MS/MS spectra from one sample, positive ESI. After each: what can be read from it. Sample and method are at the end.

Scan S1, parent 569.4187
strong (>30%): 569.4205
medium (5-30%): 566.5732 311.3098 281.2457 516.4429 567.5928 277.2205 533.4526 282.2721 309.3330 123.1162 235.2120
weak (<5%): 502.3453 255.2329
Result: Tentative composition C34H58NaO5+. Another ion of the same compound would help confirm this. Retention 5.7 min.

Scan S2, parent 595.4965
strong (>30%): 279.2332 [C18H31O2+] 559.4747 [C36H63O4+ (loss of 2 H2O)] 593.4713 391.3615 [C26H47O2+] 277.2186 [C18H29O2+] 403.3584 [C27H47O2+] 575.4626 592.4557 557.4571 578.4850 577.4837 [C36H65O5+ (loss of H2O)] 405.3739 [C27H49O2+] 139.1115 [C9H15O+]
medium (5-30%): 151.1507
Result: Likely formula C36H66O6 ([M+H]+, ion C36H67O6+). A better scan would help confirm this. Confidence 0.83. Retention 5.7 min.
Structure candidates for C36H66O6 [M+H]+, most likely first: CCCCCCC(O)CC=CCCCCCCC(C(=O)O)C(=CCCCCCCCCO)CCCCCCCC(=O)O 0.05; CCCCCCC1C=CC(CCCCCCCC(=O)O)C(C(O)C(O)CCCCCCCC(=O)O)C1CCCCCC (in silico) 0.05; CCCCCCC(O)CC=CCCCCCCC(C(=O)O)C(=CCC(O)CCCCCC)CCCCCCCC(=O)O 0.04; CCCCCCCC1C(CCCCC)C=CC(CCCCCCCCC(=O)OO)C1CCCCCCCCC(=O)OO 0.03; not listed 0.83

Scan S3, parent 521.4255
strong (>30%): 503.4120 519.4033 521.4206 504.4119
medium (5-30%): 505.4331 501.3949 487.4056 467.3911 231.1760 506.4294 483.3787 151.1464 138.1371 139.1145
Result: Precursor loses H2O to 503.4120, 3 H2O to 467.3911. Formula candidates: C32H57O5+ 0.46. Retention 5.7 min.

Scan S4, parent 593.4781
strong (>30%): 591.4600 279.2352 [C18H31O2+] 593.4818 [C36H65O6+ precursor] 575.4690 [C36H63O5+ (loss of H2O)] 577.4866 590.4501 557.4572 [C36H61O4+ (loss of 2 H2O)] 403.3589 [C27H47O2+] 339.2505 [C20H35O4+] 391.3595 [C26H47O2+] 559.4704
medium (5-30%): 435.3463 [C27H47O4+] 576.4771 558.4639
Result: Composition C36H65O6+; not identified further. Confidence 0.97. Retention 5.7 min.

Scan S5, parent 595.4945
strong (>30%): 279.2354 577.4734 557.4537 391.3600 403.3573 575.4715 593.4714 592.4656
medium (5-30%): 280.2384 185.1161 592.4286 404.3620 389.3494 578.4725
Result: Tentative composition C36H67O6+. A better scan would help confirm this. Retention 5.7 min.

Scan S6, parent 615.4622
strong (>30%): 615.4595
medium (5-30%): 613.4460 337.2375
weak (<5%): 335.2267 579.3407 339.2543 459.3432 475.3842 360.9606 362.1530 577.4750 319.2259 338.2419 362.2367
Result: Tentative composition C36H64NaO6+. A better scan would help confirm this. Retention 5.7 min.

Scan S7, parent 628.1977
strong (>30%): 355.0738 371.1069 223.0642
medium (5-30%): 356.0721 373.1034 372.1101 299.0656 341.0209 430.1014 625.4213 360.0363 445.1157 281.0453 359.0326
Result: Likely siloxane background ion. A better scan would help confirm this. Confidence 0.93. Retention 5.7 min.

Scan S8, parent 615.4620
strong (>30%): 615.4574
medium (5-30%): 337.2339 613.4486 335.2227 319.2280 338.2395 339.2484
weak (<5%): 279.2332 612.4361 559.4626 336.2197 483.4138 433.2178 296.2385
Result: Tentative composition C38H63O6+. A better scan would help confirm this. Retention 5.7 min.

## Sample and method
Organism: Homo sapiens
Instrument: maXis
Preparation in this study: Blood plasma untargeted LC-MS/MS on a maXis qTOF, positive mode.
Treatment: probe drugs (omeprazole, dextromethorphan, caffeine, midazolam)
Time: 240 min after dosing
Method: LC-MS/MS positive mode maXis
Clinical group: after antibiotics
Material: blood plasma
Study: INN - Drug Metabolism Blood
